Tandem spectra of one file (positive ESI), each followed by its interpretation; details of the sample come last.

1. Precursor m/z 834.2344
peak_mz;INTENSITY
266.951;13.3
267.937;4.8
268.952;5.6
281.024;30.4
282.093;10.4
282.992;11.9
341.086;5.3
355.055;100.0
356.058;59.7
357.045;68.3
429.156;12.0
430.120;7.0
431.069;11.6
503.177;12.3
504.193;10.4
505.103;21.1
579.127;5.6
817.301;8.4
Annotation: Likely siloxane background ion. A better scan would help confirm this. Confidence 0.93. Elutes at 63.6 min.

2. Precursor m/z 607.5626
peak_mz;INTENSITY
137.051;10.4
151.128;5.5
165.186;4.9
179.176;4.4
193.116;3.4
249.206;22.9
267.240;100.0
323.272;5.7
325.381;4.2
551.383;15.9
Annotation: Ion formula C39H75O4+; adduct and structure open. A better scan would help confirm this. Elutes at 63.6 min.

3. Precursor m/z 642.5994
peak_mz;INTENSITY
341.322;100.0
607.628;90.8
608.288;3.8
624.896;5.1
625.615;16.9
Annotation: Ion formula C39H80NO5+; adduct and structure open. Much of the strong signal is not assigned to this ion. Elutes at 63.6 min.

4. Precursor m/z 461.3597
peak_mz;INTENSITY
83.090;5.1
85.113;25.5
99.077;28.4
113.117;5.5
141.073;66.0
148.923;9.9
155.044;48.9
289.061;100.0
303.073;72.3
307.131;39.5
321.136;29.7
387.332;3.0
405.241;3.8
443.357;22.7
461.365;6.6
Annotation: Ion formula C29H49O4+; adduct and structure open. A better scan would help confirm this. Much of the strong signal is not assigned to this ion. Elutes at 64.0 min.

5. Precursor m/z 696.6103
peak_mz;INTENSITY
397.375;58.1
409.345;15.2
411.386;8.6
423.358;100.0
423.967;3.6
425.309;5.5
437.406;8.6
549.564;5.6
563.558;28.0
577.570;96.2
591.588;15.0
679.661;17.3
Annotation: Ion formula C42H82NO6+; adduct and structure open. A better scan would help confirm this. Elutes at 64.1 min.

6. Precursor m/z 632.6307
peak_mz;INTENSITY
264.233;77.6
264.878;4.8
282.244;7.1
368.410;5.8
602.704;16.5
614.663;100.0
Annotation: Ion formula C42H82NO2+; adduct and structure open. A better scan would help confirm this. Much of the strong signal is not assigned to this ion. Elutes at 64.2 min.

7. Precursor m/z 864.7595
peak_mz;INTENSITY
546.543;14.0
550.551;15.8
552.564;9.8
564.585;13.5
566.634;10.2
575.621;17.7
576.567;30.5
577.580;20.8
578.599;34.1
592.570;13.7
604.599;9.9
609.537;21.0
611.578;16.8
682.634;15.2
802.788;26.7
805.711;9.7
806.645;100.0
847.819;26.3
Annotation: Ion formula probably C53H102NO7+. Another ion of the same compound would help confirm this. Elutes at 64.2 min.

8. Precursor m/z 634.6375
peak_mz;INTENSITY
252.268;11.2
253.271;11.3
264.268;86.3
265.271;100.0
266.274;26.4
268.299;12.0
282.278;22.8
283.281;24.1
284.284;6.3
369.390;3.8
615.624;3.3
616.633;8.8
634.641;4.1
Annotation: Ion formula probably C42H82NO2+. The selected precursor is its M+2 isotope peak. Elutes at 64.3 min.

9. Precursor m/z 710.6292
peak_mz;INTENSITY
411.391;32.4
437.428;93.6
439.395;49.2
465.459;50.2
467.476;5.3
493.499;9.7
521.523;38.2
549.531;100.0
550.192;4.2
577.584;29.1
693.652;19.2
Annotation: Ion formula C43H84NO6+; adduct and structure open. A better scan would help confirm this. Much of the strong signal is not assigned to this ion. Elutes at 64.7 min.

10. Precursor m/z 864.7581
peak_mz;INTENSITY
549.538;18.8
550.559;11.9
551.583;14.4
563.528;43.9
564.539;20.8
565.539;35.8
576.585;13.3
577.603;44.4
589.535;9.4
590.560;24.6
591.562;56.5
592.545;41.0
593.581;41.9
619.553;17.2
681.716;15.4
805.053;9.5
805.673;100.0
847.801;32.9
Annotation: Ion formula probably C53H102NO7+. Another ion of the same compound would help confirm this. Elutes at 64.8 min.

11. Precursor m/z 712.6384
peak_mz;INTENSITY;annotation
411.442;16.9;
412.361;37.7;
413.357;30.5;
437.391;33.4;
438.403;93.4;
439.376;91.7;C27H51O4+
440.380;21.6;
441.421;19.4;
466.495;9.5;C31H64NO+
467.457;16.7;
549.592;8.2;C38H77O+
550.554;36.9;C36H72NO2+
551.534;70.4;
577.613;6.5;
578.588;33.3;
579.591;100.0;
694.757;9.5;
695.663;37.0;
Annotation: Ion formula probably C43H86NO6+. Confidence 0.59. Elutes at 64.8 min.

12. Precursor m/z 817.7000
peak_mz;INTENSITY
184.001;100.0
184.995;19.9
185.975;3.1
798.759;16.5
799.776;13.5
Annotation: Ion formula probably C47H96N2O6P+. The selected precursor is its M+2 isotope peak. Elutes at 64.8 min.

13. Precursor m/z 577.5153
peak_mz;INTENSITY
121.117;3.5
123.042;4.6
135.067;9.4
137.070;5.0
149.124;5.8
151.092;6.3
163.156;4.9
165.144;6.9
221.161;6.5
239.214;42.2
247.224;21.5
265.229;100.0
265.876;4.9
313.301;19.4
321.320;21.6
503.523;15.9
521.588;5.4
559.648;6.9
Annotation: Ion formula C37H69O4+; adduct and structure open. A better scan would help confirm this. Much of the strong signal is not assigned to this ion. Elutes at 64.9 min.

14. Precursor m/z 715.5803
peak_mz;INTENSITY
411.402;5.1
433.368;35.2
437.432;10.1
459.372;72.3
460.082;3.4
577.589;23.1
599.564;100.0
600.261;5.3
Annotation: Ion formula C43H80NaO6+; adduct and structure open. A better scan would help confirm this. Elutes at 65.0 min.

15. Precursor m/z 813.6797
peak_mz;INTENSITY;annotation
184.049;100.0;
577.582;4.4;
628.615;12.0;
753.653;6.4;C46H90O5P+
754.637;3.7;
795.715;26.6;
796.755;4.4;
Annotation: Likely the lipid SM 42:2;O2 (C47H93N2O6P, [M+H]+). A better scan would help confirm this. Confidence 0.71. Elutes at 65.0 min.

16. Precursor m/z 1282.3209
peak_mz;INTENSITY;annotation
282.931;70.6;
342.049;64.5;
343.127;100.0;
356.125;56.4;
371.121;92.7;
372.818;96.5;
429.299;56.4;
430.076;81.2;
431.137;58.9;
445.136;65.9;
447.221;79.4;
506.264;86.0;
827.876;75.3;
868.027;51.8;
973.849;62.6;
1208.242;67.5;C60H48Cl2N7O17+
1225.026;49.4;
1250.834;58.2;
Annotation: Ion formula probably C63H58Cl2N9O17+. Confidence 0.70. Elutes at 65.1 min.

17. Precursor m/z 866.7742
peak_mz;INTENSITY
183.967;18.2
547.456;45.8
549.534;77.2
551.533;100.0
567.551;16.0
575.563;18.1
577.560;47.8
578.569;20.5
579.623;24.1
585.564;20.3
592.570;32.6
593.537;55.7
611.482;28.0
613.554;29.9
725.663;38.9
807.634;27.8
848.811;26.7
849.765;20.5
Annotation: Ion formula probably C53H104NO7+. The call may need more than this one scan. Elutes at 65.3 min.

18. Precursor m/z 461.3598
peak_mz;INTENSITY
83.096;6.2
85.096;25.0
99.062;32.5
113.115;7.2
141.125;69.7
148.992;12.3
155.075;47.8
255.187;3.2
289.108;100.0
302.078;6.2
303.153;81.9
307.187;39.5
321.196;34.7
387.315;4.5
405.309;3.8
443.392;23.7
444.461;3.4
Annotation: Ion formula C29H49O4+; adduct and structure open. A better scan would help confirm this. Much of the strong signal is not assigned to this ion. Elutes at 65.7 min.

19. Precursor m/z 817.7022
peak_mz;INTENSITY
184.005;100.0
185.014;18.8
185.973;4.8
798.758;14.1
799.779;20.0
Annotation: Ion formula probably C47H96N2O6P+. The selected precursor is its M+2 isotope peak. Elutes at 65.8 min.

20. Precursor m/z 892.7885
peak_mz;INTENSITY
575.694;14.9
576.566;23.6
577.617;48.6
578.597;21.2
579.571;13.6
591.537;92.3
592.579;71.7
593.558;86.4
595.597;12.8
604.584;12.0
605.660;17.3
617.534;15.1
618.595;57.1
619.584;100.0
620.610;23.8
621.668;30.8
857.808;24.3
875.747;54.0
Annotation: Ion formula probably C55H106NO7+. Another ion of the same compound would help confirm this. Elutes at 66.2 min.

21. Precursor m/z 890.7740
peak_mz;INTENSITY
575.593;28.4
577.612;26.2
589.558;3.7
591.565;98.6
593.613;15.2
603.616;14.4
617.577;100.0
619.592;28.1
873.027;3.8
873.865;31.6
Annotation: Ion formula probably C55H104NO7+. A better scan would help confirm this. Elutes at 66.2 min.

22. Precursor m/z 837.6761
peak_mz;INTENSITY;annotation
146.981;12.5;C2H5NaO4P+
654.613;100.0;
778.605;38.7;C44H86NNaO6P+
Annotation: Likely the lipid SM 42:1;O2 (C47H95N2O6P, [M+Na]+). Confidence 0.83. Elutes at 66.3 min.

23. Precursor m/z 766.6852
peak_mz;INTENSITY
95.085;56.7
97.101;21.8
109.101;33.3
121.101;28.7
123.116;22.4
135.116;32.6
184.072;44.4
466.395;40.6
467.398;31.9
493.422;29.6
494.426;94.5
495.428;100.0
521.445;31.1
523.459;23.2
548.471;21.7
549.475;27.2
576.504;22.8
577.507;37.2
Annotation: Fragments with one fitting formula: 135.116 C10H15+, 123.116 C9H15+, 121.101 C9H13+, 109.101 C8H13+, 97.101 C7H13+, 95.085 C7H11+. No confident formula. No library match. Elutes at 66.3 min.

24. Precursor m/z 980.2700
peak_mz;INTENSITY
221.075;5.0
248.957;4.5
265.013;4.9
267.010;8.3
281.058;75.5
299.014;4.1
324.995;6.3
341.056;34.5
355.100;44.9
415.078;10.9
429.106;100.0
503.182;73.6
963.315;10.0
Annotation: Likely siloxane background ion. A better scan would help confirm this. Confidence 0.93. Elutes at 66.4 min.

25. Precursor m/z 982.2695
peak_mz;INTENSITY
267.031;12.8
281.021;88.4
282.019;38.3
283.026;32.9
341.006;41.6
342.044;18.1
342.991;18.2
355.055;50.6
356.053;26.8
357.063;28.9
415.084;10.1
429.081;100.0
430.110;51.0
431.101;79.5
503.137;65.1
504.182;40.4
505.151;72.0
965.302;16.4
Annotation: Likely siloxane background ion. A better scan would help confirm this. Confidence 0.93. Elutes at 66.4 min.

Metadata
Organism or sample type: Mus musculus
MS platform: LTQ Orbitrap Velos Pro
Sample metadata: method: lipidomics LC-MS/MS positive mode, LTQ Orbitrap Velos Pro; time: 2 days; material: lung
Dataset: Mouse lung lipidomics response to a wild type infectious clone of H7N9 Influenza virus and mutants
Keywords: omics, lipidomics, H7N9
